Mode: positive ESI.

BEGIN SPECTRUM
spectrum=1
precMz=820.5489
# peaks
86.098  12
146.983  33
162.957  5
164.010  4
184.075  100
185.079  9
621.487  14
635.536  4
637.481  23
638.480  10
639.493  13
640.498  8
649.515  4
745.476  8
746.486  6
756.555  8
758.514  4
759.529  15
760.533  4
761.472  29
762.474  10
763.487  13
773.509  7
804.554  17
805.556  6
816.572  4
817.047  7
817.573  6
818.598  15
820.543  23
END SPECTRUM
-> Best ion formula, uncertain: C44H80NNaO9P+. This scan alone may not settle the call. It comes off at 540 s.
Fragment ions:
- 820.543 C44H80NNaO9P+ precursor
- 773.509 C43H75NaO8P+ (CH5NO lost)
- 761.472 C41H71NaO9P+ (C3H9N lost)
- 164.010 C2H8NNaO4P+
- 146.983 C2H5NaO4P+
- 86.098 C5H12N+

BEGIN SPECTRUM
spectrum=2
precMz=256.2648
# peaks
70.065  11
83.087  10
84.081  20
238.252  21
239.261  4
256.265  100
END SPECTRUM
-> C16H34NO+; most likely C16H33NO as [M+H]+. No structure assigned. It comes off at 517 s.
Fragment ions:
- 256.265 C16H34NO+ precursor
- 84.081 C5H10N+
- 83.087 C6H11+
- 70.065 C4H8N+

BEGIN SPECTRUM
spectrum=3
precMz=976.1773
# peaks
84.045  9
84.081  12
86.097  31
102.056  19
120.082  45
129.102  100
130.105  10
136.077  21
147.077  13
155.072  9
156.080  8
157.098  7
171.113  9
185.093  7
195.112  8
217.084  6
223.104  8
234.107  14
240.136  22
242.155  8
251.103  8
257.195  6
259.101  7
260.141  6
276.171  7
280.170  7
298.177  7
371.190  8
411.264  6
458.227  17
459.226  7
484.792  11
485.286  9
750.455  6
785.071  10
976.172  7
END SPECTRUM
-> By mass alone: 155.072 C8H11O3+, 147.077 C5H11N2O3+, 136.077 C8H10NO+, 120.082 C8H10N+, 102.056 C4H8NO2+, 86.097 C5H12N+, 84.081 C5H10N+, 84.045 C4H6NO+. It comes off at 292 s.

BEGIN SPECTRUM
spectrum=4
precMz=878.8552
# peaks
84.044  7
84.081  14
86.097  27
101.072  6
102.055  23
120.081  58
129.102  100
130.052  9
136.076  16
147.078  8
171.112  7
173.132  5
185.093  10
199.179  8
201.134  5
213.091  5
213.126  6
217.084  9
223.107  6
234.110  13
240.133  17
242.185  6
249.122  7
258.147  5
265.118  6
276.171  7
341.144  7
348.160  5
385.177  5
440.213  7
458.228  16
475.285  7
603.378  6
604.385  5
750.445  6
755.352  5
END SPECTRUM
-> By mass alone: 120.081 C8H10N+, 102.055 C4H8NO2+, 101.072 C4H9N2O+, 86.097 C5H12N+, 84.081 C5H10N+, 84.044 C4H6NO+. It comes off at 291 s.

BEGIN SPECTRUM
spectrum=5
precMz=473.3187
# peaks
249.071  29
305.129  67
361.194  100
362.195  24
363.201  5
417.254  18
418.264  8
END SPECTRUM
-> C29H46O3P+; most likely C29H45O3P as [M+H]+. No structure assigned. It comes off at 551 s.

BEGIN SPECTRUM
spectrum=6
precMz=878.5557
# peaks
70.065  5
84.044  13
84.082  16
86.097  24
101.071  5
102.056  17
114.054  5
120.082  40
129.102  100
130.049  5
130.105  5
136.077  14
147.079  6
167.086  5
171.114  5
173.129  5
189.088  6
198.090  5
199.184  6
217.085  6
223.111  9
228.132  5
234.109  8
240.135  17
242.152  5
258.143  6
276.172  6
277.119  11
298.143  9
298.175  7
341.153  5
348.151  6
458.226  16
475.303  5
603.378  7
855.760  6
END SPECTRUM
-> By mass alone: 136.077 C8H10NO+, 120.082 C8H10N+, 102.056 C4H8NO2+, 101.071 C4H9N2O+, 86.097 C5H12N+, 84.044 C4H6NO+, 70.065 C4H8N+. It comes off at 292 s.

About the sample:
Organism: Mus musculus
Mass spectrometer: impact
Preparation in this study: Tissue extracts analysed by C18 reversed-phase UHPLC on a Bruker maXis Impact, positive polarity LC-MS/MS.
Method: C18 RP-UHPLC positive maXis Impact
Material: uterus
